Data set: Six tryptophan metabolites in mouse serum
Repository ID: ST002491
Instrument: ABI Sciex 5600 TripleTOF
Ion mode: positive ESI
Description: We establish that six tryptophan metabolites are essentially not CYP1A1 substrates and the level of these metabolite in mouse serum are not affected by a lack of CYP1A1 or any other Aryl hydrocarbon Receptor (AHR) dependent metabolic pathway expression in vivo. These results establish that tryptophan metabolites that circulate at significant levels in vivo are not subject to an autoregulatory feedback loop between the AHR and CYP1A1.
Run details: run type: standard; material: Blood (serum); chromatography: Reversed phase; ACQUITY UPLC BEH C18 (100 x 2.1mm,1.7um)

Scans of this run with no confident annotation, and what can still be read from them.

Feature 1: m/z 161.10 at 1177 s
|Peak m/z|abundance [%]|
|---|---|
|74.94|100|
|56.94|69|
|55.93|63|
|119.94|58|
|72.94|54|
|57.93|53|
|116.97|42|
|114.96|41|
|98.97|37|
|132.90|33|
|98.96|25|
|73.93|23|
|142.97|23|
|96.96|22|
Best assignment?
Likely inorganic or metal-containing ion. This scan alone may not settle the call.

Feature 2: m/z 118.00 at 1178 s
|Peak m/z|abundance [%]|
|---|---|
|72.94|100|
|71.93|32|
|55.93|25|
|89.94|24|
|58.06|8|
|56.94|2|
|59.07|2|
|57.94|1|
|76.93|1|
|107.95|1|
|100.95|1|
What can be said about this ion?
Likely inorganic or metal-containing ion. This scan alone may not settle the call.

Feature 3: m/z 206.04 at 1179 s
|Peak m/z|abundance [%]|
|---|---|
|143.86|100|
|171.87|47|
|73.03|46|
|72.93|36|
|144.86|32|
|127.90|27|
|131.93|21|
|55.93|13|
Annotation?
Likely inorganic or metal-containing ion. This scan alone may not settle the call.
